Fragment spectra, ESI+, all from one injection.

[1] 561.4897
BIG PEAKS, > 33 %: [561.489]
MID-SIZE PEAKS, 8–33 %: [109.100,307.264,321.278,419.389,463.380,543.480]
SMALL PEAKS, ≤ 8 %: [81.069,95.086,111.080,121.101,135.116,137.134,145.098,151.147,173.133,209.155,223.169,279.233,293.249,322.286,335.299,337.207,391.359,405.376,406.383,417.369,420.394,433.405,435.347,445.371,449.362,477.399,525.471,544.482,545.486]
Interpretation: Composition C36H65O4+; not identified further. This scan alone may not settle the call. Eluted at 7.4 min.

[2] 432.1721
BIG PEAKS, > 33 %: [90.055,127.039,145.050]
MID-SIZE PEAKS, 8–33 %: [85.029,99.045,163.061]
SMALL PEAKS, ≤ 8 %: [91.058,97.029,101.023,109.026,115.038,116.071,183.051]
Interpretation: Ion formula probably C15H30NO13+. Eluted at 0.3 min.
Peak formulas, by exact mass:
  163.061 = C6H11O5+
  145.050 = C6H9O4+
  127.039 = C6H7O3+
  101.023 = C4H5O3+
  99.045 = C5H7O2+
  97.029 = C5H5O2+
  85.029 = C4H5O2+

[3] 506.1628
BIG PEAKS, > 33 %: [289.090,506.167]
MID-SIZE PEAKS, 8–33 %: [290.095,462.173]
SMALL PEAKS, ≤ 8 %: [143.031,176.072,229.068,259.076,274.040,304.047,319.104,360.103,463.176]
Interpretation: C22H29NNaO11+; most likely C22H29NO11 as [M+Na]+. No structure assigned. Another ion of the same compound would help confirm this. Eluted at 3.4 min.
Peak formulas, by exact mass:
  506.167 = C22H29NNaO11+ precursor
  462.173 = C21H29NNaO9+ (CO2 lost)
  229.068 = C8H14NaO6+

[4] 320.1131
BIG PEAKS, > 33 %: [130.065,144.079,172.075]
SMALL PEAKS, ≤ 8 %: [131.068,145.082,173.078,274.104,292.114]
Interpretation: Losses from the precursor: C6H8O6 to 144.079. By mass alone: 130.065 C9H8N+. Eluted at 3.4 min.

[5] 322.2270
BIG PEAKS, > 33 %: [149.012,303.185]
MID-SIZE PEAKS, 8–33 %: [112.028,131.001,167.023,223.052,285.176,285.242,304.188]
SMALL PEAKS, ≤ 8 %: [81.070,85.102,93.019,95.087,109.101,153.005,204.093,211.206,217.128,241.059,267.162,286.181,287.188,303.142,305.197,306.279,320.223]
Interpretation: By mass alone: 109.101 C8H13+, 81.070 C6H9+. Eluted at 7.7 min.

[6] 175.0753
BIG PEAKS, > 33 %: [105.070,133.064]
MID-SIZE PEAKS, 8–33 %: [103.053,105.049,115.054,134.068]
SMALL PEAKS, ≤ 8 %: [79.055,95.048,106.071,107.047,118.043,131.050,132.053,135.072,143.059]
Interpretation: Ion formula probably C11H11O2+. May be an in-source fragment. Eluted at 5.7 min.
Peak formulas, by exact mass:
  133.064 = C9H9O+ (C2H2O lost)
  131.050 = C9H7O+ (C2H4O lost)
  115.054 = C9H7+ (C2H4O2 lost)
  105.070 = C8H9+ (C3H2O2 lost)
  103.053 = C8H7+ (C3H4O2 lost)
  95.048 = C6H7O+ (C5H4O lost)
  79.055 = C6H7+ (C5H4O2 lost)

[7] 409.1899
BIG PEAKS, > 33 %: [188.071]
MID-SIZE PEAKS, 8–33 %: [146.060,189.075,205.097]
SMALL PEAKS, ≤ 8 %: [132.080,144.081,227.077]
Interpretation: Composition C22H25N4O4+; not identified further. Eluted at 0.9 min.

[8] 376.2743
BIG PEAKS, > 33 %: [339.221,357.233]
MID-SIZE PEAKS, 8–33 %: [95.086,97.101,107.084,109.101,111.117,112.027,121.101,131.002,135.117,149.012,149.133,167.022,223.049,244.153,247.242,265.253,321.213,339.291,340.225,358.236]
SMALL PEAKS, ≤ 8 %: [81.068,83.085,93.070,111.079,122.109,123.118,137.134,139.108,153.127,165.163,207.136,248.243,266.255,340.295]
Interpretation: By mass alone: 135.117 C10H15+, 121.101 C9H13+, 111.117 C8H15+, 109.101 C8H13+, 97.101 C7H13+, 93.070 C7H9+, 83.085 C6H11+. Eluted at 8.6 min.

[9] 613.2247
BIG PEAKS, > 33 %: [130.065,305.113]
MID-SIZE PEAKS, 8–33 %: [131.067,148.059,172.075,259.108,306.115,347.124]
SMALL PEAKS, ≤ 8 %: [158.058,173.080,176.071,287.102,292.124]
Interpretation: By mass alone: 130.065 C9H8N+. Eluted at 3.2 min.

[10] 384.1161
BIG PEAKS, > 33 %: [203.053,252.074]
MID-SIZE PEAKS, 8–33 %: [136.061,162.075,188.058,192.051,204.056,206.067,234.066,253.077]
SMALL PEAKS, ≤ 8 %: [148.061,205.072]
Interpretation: Likely S-N6-succinyladenosine, O=C(O)CC(Nc1ncnc2c1ncn2C1OC(CO)C(O)C1O)C(=O)O (C14H17N5O8, [M+H]+). Eluted at 0.7 min.
Peak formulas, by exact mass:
  252.074 = C11H12N2O5+•
  206.067 = C8H8N5O2+ (C6H10O6 lost)
  205.072 = C9H9N4O2+ (C5H9NO6 lost)
  203.053 = C6H9N3O5+•
  188.058 = C10H8N2O2+•
  162.075 = C6H12NO4+
  148.061 = C6H6N5+
Chance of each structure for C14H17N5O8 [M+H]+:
  S-N6-succinyladenosine, O=C(O)CC(Nc1ncnc2c1ncn2C1OC(CO)C(O)C1O)C(=O)O (73%)
  none of these (27%)

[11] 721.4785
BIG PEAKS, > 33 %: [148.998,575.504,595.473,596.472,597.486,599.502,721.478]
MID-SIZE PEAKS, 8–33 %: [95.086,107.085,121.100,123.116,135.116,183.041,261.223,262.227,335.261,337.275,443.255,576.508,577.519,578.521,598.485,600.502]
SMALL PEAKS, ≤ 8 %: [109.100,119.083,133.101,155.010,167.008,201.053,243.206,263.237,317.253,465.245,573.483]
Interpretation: Composition C39H71NaO8P+; not identified further. Eluted at 8.8 min.
Peak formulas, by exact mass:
  721.478 = C39H71NaO8P+ precursor
  599.502 = C37H68NaO4+ (C2H3O4P lost)
  597.486 = C37H66NaO4+ (C2H5O4P lost)
  577.519 = C37H69O4+ (C2H2NaO4P lost)
  575.504 = C37H67O4+ (C2H4NaO4P lost)
  573.483 = C35H66NaO4+ (C4H5O4P lost)
  443.255 = C23H40O6P+
  337.275 = C21H37O3+
  263.237 = C18H31O+
  201.053 = C12H9O3+
  167.008 = C2H9NaO5P+
  148.998 = C2H7NaO4P+
  135.116 = C10H15+
  133.101 = C10H13+
  123.116 = C9H15+
  109.100 = C8H13+
  107.085 = C8H11+
  95.086 = C7H11+

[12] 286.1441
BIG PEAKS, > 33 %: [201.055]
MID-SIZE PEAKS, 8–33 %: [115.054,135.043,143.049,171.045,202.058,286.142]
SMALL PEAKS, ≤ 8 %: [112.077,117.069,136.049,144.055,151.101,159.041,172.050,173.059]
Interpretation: Composition C17H20NO3+; not identified further. Eluted at 6.0 min.

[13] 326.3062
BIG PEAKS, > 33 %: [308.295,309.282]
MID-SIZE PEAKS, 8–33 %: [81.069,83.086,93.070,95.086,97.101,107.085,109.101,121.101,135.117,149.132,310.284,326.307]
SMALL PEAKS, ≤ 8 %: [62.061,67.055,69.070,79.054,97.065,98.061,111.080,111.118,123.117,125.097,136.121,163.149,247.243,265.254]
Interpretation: Tentatively the lipid NAE 18:1 (C20H39NO2, [M+H]+). Eluted at 8.2 min.
Peak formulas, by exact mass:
  326.307 = C20H40NO2+ precursor
  308.295 = C20H38NO+ (H2O lost)
  149.132 = C11H17+ (C9H23NO2 lost)
  135.117 = C10H15+ (C10H25NO2 lost)
  123.117 = C9H15+
  121.101 = C9H13+
  109.101 = C8H13+
  107.085 = C8H11+
  98.061 = C5H8NO+
  97.101 = C7H13+
  95.086 = C7H11+
  93.070 = C7H9+
  83.086 = C6H11+
  81.069 = C6H9+
  79.054 = C6H7+
  69.070 = C5H9+

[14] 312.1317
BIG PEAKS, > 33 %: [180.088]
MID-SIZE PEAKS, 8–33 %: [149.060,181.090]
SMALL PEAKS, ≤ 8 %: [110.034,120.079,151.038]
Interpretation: Tentatively N2,N2-Dimethylguanosine, CN(C)c1nc2c(ncn2C2OC(CO)C(O)C2O)c(=O)[nH]1 or a related isomer (C12H17N5O5, [M+H]+). Eluted at 0.7 min.
Peak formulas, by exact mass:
  180.088 = C7H10N5O+ (C5H8O4 lost)
  151.038 = C8H7O3+ (C4H11N5O2 lost)
  149.060 = C9H9O2+ (C3H9N5O3 lost)
  110.034 = C4H4N3O+
Chance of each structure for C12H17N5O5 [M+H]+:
  N2,N2-Dimethylguanosine, CN(C)c1nc2c(ncn2C2OC(CO)C(O)C2O)c(=O)[nH]1 (48%)
  none of these (52%)

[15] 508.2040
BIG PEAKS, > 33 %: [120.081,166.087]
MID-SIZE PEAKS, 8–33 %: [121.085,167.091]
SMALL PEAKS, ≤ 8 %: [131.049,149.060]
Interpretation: By mass alone: 166.087 C9H12NO2+, 120.081 C8H10N+. Eluted at 0.5 min.

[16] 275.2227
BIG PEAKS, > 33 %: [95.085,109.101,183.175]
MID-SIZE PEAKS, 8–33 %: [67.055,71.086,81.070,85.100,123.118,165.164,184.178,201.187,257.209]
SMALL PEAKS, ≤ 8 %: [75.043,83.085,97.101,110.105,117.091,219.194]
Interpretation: By mass alone: 97.101 C7H13+, 85.100 C6H13+. Eluted at 7.0 min.

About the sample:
Source given for the study: food metagenome
Acquired on: maXis
Study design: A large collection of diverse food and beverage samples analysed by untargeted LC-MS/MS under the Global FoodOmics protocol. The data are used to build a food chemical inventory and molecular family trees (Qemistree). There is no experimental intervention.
Method: dilution 1x
Material: fresh young coconut
Title: GFOP - subsets - Qemistree
MassIVE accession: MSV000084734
